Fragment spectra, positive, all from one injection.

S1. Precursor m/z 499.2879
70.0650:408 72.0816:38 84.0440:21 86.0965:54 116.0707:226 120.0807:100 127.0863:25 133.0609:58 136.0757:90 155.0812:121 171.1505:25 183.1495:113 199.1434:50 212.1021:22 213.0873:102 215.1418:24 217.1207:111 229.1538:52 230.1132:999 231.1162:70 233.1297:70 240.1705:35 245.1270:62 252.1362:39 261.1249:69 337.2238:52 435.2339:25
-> Low-mass fragments fit 155.0812 C7H11N2O2+, 136.0757 C8H10NO+, 116.0707 C5H10NO2+, 86.0965 C5H12N+, 70.0650 C4H8N+. Elutes at 5.9 min.

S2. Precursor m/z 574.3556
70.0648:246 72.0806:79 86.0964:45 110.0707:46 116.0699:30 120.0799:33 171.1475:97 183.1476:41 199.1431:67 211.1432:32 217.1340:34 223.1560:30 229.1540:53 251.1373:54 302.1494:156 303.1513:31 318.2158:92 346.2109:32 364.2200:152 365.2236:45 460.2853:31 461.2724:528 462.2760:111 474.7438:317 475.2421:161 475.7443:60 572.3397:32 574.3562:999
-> Likely formula C28H49N5O6 ([M+Na]+, ion C28H49N5NaO6+). A better scan would help confirm this. Elutes at 6.1 min.
Candidates for C28H49N5O6 [M+Na]+, with the chance of each: CCC(C)C(N)C(=O)N1CCCC1C(=O)NC(C(=O)N1CCCC1C(=O)NC(C(=O)O)C(C)CC)C(C)CC (in silico) (0.07); CC(C)CC(N)C(=O)N1CCCC1C(=O)NC(CC(C)C)C(=O)N1CCCC1C(=O)NC(CC(C)C)C(=O)O (0.04); other (0.89)
Fragment ions: 70.0648: C4H8N+; 72.0806: C4H10N+; 86.0964: C5H12N+; 110.0707: C5H8N3+; 116.0699: C5H10NO2+; 199.1431: C10H19N2O2+; 346.2109: C19H28N3O3+; 364.2200: C17H31N3NaO4+; 461.2724: C22H38N4NaO5+; 574.3562: precursor

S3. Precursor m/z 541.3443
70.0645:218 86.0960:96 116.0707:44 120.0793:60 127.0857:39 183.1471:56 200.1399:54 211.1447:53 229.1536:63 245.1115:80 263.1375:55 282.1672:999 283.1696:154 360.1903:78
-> Low-mass fragments fit 86.0960 C5H12N+, 70.0645 C4H8N+. Candidate ion formulas, none certain: C26H50N2NaO8+ 0.09. Elutes at 7.4 min.

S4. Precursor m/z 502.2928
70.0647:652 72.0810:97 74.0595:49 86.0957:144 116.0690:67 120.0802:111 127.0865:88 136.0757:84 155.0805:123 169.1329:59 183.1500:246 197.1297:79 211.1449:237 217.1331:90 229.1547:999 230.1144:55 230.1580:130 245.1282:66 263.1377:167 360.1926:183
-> Low-mass fragments fit 136.0757 C8H10NO+, 127.0865 C6H11N2O+, 86.0957 C5H12N+, 72.0810 C4H10N+, 70.0647 C4H8N+. Elutes at 7.5 min.

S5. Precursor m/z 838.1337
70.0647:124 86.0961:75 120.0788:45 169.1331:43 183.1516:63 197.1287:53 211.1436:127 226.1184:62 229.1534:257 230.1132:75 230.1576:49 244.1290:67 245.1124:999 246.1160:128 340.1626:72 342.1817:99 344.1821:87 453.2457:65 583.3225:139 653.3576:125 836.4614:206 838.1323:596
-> Low-mass fragments fit 86.0961 C5H12N+, 70.0647 C4H8N+. Elutes at 7.7 min.

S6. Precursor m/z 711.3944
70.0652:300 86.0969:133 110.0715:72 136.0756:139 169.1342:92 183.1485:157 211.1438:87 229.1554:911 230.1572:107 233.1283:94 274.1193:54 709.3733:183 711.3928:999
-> Low-mass fragments fit 136.0756 C8H10NO+, 86.0969 C5H12N+, 70.0652 C4H8N+. Elutes at 7.8 min.

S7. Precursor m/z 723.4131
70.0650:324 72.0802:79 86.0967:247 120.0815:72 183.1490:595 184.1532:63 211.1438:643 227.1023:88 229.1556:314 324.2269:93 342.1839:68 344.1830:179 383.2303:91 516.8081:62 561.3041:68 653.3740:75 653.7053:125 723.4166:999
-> Low-mass fragments fit 86.0967 C5H12N+, 72.0802 C4H10N+, 70.0650 C4H8N+. Elutes at 8.4 min.

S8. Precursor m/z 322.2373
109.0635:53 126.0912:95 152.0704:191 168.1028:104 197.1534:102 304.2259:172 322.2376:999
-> Likely formula C19H31NO3 ([M+H]+, ion C19H32NO3+). Elutes at 9.3 min.
Fragment ions: 126.0912: C7H12NO+; 152.0704: C8H10NO2+; 197.1534: C12H21O2+; 304.2259: C19H30NO2+; 322.2376: precursor

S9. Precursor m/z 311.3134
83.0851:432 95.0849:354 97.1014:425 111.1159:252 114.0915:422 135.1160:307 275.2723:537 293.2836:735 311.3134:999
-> A weak lead: FA 20:1 amide, C20H39NO, [M+H]+. What was isolated is the M+1 isotope of that ion. Elutes at 16.4 min.

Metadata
Sample origin: Burkholderia
Acquired on: impact
Strain: Burkholderia multivorans CF-2
Time: 48 h
Extract: solid-phase extraction
Medium: LB
Data set: Burkholderia trimethoprim LB
Keywords: Burkholderia, Trimethoprim
Accession: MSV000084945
